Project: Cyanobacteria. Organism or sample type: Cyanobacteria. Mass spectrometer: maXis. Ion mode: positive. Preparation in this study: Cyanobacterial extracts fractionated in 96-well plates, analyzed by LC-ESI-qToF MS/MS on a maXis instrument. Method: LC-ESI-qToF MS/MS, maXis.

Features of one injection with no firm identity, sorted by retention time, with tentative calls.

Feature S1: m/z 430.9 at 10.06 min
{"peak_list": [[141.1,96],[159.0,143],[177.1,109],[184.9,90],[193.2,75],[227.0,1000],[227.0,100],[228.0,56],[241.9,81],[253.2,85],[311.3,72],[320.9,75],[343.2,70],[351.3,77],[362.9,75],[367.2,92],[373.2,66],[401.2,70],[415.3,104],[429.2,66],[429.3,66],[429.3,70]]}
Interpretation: Likely inorganic or metal-containing ion. A better scan would help confirm this. Confidence 0.72.

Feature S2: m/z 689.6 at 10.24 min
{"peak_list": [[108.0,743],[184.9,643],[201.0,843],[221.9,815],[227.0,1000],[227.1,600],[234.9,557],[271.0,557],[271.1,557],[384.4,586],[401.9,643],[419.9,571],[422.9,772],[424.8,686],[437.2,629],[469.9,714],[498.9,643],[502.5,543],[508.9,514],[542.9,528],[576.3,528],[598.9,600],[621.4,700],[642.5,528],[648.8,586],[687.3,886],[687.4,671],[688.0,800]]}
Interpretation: Best ion formula, uncertain: C41H78NaO6+. Another ion of the same compound would help confirm this.

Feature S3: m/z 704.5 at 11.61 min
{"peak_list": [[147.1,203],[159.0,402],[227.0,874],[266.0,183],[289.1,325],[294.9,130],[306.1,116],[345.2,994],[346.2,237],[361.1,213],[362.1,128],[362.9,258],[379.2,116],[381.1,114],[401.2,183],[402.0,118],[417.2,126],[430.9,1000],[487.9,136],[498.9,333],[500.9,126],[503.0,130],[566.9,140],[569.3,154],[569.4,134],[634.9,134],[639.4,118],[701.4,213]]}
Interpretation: Best ion formula, uncertain: C44H67NO4P+. Another ion of the same compound would help confirm this.

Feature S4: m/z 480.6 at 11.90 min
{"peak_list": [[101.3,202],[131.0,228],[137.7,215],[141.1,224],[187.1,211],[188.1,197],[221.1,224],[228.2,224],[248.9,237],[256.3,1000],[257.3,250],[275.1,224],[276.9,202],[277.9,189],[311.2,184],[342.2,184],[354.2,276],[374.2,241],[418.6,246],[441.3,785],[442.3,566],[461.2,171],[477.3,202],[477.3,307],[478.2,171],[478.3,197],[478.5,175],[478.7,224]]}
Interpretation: Best ion formula, uncertain: C33H70N+. A better scan would help confirm this.

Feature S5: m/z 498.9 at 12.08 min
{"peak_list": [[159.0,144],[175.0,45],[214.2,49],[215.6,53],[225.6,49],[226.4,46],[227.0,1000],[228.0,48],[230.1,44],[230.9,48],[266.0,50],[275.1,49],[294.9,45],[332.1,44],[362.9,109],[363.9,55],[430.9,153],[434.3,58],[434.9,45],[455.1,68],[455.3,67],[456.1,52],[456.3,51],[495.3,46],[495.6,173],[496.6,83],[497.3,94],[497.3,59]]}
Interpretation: Likely inorganic or metal-containing ion. A better scan would help confirm this. Confidence 0.69.

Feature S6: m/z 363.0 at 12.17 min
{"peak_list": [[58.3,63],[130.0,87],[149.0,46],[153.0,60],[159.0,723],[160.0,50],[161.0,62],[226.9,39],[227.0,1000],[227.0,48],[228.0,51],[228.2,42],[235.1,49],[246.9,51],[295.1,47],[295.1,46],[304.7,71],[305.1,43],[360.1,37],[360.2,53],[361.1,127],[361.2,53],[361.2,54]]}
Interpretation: Likely inorganic or metal-containing ion. A better scan would help confirm this. Confidence 0.55.
